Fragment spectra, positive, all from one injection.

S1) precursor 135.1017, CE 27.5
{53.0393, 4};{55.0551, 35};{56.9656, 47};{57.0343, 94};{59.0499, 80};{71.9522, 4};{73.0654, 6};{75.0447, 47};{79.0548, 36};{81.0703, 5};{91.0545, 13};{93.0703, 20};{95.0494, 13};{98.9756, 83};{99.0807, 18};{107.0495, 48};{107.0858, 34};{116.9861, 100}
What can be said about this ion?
Likely formula C6H14O3 ([M+H]+, ion C6H15O3+).

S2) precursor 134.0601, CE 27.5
{56.9657, 8};{65.0392, 5} (C5H5+ loss of C3H3NO);{74.9381, 5};{79.0547, 5} (C6H7+ loss of C2HNO);{91.0546, 88} (C7H7+ loss of HNCO);{98.9756, 11};{106.0655, 42} (C7H8N+ loss of CO);{107.0495, 4} (C7H7O+ loss of HCN);{109.0650, 22};{116.0495, 2};{116.9860, 12};{119.0607, 8};{124.0517, 4};{134.0599, 100} (C8H8NO+ precursor)
Identity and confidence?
Likely formula C8H7NO ([M+H]+, ion C8H8NO+). Class: Benzene and substituted derivatives.
Structure candidates, most likely first: 2-tolyl isocyanate, Cc1ccccc1N=C=O as [M+H]+, p=0.39; N-Methylanthranilic Acid, CNc1ccccc1C(=O)O as [M+H-H2O]+, p=0.06; 4-tolyl isocyanate, Cc1ccc(N=C=O)cc1 as [M+H]+, p=0.04; other, p=0.51

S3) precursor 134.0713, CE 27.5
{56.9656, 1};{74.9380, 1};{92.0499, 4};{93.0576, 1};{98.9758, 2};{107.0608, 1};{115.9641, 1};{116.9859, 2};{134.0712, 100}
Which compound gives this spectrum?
Tentatively 2-Aminobenzimidazole, N=c1[nH]c2ccccc2[nH]1 (C7H7N3, [M+H]+).

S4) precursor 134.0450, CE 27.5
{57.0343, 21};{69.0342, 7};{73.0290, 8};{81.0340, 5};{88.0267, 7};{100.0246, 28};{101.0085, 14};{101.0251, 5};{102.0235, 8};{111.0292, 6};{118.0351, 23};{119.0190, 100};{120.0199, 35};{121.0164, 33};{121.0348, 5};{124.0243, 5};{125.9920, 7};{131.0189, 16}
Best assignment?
Low-mass fragments fit 81.0340 C5H5O+, 73.0290 C3H5O2+, 69.0342 C4H5O+. No formula scored well. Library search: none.

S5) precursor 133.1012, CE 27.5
{55.0550, 5} (C4H7+ loss of C6H6);{67.0549, 16} (C5H7+ loss of C5H6);{79.0547, 14} (C6H7+ loss of C4H6);{88.0219, 18};{89.0023, 28};{90.0010, 2};{91.0546, 100} (C7H7+ loss of C3H6);{98.0075, 45};{99.0059, 9};{103.0541, 2};{105.0701, 73} (C8H9+ loss of C2H4);{107.0128, 5};{108.0115, 2};{117.0698, 2};{117.9598, 15};{118.9675, 2};{131.0852, 2};{133.1011, 64} (C10H13+ precursor)
Which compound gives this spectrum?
Best ion formula, uncertain: C10H13+. This spectrum alone may not be enough to confirm it.
Structure candidates for C10H14O [M+H-H2O]+, most likely first: 4-tert-Butylphenol, CC(C)(C)c1ccc(O)cc1, p=0.10; p-Cymen-8-ol, Cc1ccc(C(C)(C)O)cc1, p=0.04; Cuminyl alcohol, CC(C)c1ccc(CO)cc1, p=0.03; other, p=0.83

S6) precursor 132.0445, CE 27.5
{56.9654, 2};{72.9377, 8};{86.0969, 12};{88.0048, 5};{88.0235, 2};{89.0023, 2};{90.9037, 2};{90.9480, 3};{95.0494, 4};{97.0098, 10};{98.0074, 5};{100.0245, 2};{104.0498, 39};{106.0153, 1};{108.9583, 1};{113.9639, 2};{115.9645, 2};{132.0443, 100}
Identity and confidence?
Best ion formula, uncertain: C8H6NO+. This spectrum alone may not be enough to confirm it.

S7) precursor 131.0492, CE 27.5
{56.9655, 4};{87.0044, 10};{88.0046, 11};{88.0234, 4};{95.0493, 5};{96.0096, 2};{97.0097, 26};{103.0544, 100} (C8H7+ loss of CO);{106.0150, 4};{113.9640, 3};{115.9642, 4};{131.0490, 18} (C9H7O+ precursor)
What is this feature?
[M+H-H2O]+ of C9H8O2, probably Cinnamic acid, O=C(O)C=Cc1ccccc1.
Structure candidates for C9H8O2 [M+H-H2O]+, most likely first: Cinnamic acid, O=C(O)C=Cc1ccccc1, p=0.74; other, p=0.26

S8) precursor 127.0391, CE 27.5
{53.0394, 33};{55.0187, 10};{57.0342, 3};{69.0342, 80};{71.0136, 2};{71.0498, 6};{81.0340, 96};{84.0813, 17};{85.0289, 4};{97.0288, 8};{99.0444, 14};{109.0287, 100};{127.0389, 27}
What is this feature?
Losses from the precursor: H2O to 109.0287, CO to 99.0444, CH2O2 to 81.0340, C2H2O3 to 53.0394. Low-mass fragments fit 109.0287 C6H5O2+, 99.0444 C5H7O2+, 97.0288 C5H5O2+, 81.0340 C5H5O+, 71.0498 C4H7O+, 69.0342 C4H5O+. No formula scored well. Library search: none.

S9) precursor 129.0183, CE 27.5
{68.9978, 100} (C3HO2+ loss of C2H4O2);{84.0449, 3};{87.0081, 8} (C3H3O3+ loss of C2H2O);{112.0760, 4};{129.0183, 10} (C5H5O4+ precursor)
Best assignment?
Best ion formula, uncertain: C5H5O4+. This spectrum alone may not be enough to confirm it.

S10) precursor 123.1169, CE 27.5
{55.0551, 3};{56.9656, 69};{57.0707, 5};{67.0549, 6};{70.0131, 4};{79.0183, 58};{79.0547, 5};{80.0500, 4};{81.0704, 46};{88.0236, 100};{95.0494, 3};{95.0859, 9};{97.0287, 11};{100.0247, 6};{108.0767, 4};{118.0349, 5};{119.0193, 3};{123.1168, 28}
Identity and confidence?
Best ion formula, uncertain: C9H15+. Much of the strong signal is not assigned to this ion.

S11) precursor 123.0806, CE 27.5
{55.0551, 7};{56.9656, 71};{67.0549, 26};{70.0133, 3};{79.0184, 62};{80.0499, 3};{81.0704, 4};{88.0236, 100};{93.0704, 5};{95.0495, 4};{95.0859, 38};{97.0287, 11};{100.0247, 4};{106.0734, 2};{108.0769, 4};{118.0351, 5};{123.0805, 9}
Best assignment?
Likely formula C8H10O ([M+H]+, ion C8H11O+). Much of the strong signal is not assigned to this ion.

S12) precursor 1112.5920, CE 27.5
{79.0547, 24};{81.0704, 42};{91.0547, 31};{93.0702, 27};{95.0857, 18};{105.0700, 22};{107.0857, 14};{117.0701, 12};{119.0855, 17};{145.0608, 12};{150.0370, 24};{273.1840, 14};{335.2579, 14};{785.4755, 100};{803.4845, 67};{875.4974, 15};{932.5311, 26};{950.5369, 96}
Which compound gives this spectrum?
Losses from the precursor: C6H12O6 to 932.5311. Low-mass fragments fit 145.0608 C5H9N2O3+, 119.0855 C9H11+, 117.0701 C9H9+, 107.0857 C8H11+, 105.0700 C8H9+, 95.0857 C7H11+, 93.0702 C7H9+, 91.0547 C7H7+, 81.0704 C6H9+, 79.0547 C6H7+. Commonly read as 91.0547 (benzyl or tropylium), though other structures fit. No formula scored well. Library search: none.

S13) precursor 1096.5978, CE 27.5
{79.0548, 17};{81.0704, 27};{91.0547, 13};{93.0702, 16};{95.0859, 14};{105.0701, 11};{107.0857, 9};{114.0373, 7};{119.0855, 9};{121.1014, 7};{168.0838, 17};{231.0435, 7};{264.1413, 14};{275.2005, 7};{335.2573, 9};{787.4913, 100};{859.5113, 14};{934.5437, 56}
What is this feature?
Losses from the precursor: C6H10O5 to 934.5437. Low-mass fragments fit 121.1014 C9H13+, 119.0855 C9H11+, 107.0857 C8H11+, 105.0701 C8H9+, 95.0859 C7H11+, 93.0702 C7H9+, 91.0547 C7H7+, 81.0704 C6H9+, 79.0548 C6H7+. No formula scored well. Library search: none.

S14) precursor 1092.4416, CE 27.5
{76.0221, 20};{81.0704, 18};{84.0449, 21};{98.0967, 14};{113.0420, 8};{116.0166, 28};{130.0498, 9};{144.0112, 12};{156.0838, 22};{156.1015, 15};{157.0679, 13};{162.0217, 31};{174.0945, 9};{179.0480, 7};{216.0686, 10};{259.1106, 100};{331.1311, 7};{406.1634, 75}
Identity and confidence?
Low-mass fragments fit 130.0498 C5H8NO3+, 98.0967 C6H12N+, 84.0449 C4H6NO+, 81.0704 C6H9+. Commonly read as 84.0449 (glutamate or glutamine fragment), though other structures fit. No formula scored well. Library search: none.

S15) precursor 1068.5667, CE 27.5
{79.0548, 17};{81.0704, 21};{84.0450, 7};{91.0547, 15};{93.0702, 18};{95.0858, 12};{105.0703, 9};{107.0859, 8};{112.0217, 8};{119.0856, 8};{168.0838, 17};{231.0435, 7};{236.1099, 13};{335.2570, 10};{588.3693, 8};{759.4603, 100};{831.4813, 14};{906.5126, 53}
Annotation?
Losses from the precursor: C6H10O5 to 906.5126. Low-mass fragments fit 119.0856 C9H11+, 107.0859 C8H11+, 105.0703 C8H9+, 95.0858 C7H11+, 93.0702 C7H9+, 91.0547 C7H7+, 84.0450 C4H6NO+, 81.0704 C6H9+, 79.0548 C6H7+. Commonly read as 91.0547 (benzyl or tropylium), though other structures fit. No formula scored well. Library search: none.

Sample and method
Study organism: Cycas revoluta
Mass spectrometer: Q Exactive
Title: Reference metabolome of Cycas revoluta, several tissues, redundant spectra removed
